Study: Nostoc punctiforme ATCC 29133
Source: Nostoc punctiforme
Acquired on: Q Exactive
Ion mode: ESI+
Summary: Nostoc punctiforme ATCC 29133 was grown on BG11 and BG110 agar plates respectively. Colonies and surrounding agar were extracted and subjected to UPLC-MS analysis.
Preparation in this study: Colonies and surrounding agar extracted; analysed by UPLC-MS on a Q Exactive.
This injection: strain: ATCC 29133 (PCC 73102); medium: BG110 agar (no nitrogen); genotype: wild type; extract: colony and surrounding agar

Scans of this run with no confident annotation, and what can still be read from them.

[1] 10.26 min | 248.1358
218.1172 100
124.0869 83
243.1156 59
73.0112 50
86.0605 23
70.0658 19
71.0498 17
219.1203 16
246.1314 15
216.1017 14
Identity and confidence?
Small ions: 124.0869 C6H10N3+, 86.0605 C4H8NO+, 71.0498 C4H7O+, 70.0658 C4H8N+. Often a marker: 70.0658 (proline immonium); isomers are possible. Formula: undetermined. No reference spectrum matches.

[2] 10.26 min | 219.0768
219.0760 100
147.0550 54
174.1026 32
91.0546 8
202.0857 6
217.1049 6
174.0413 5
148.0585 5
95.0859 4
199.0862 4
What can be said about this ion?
Small ions: 95.0859 C7H11+, 91.0546 C7H7+. Formula: undetermined. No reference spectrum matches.

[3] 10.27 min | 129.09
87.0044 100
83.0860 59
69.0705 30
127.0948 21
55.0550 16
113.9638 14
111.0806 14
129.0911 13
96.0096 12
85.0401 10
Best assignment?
Small ions: 111.0806 C7H11O+, 85.0401 C3H5N2O+, 83.0860 C6H11+, 69.0705 C5H9+, 55.0550 C4H7+. Formula: undetermined. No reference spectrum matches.

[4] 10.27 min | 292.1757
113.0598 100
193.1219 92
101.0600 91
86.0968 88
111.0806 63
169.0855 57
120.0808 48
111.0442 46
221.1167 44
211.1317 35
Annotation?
Small ions: 113.0598 C6H9O2+, 111.0806 C7H11O+, 101.0600 C5H9O2+, 86.0968 C5H12N+. Often a marker: 86.0968 (leucine or isoleucine immonium); isomers are possible. Formula: undetermined. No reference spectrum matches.

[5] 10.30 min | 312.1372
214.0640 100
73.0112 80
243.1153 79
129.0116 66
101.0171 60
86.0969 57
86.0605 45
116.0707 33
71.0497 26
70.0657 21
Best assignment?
Small ions: 116.0707 C5H10NO2+, 86.0969 C5H12N+, 86.0605 C4H8NO+, 71.0497 C4H7O+, 70.0657 C4H8N+. Often a marker: 86.0969 (leucine or isoleucine immonium), 70.0657 (proline immonium); isomers are possible. Formula: undetermined. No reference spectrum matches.

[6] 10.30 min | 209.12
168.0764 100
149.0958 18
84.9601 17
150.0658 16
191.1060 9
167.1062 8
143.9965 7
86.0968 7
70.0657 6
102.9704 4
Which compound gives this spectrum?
Formula: undetermined. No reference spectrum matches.

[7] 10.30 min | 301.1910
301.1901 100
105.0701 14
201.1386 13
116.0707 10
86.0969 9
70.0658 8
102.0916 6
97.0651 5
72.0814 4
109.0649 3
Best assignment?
Small ions: 116.0707 C5H10NO2+, 109.0649 C7H9O+, 105.0701 C8H9+, 102.0916 C5H12NO+, 97.0651 C6H9O+, 86.0969 C5H12N+, 72.0814 C4H10N+, 70.0658 C4H8N+. Often a marker: 86.0969 (leucine or isoleucine immonium), 70.0658 (proline immonium); isomers are possible. Formula: undetermined. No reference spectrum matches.

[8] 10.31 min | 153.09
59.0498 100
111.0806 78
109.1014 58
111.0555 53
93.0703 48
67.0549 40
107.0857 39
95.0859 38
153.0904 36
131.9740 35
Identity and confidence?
Small ions: 111.0806 C7H11O+, 111.0555 C5H7N2O+, 109.1014 C8H13+, 107.0857 C8H11+, 95.0859 C7H11+, 93.0703 C7H9+, 67.0549 C5H7+, 59.0498 C3H7O+. Formula: undetermined. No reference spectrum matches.
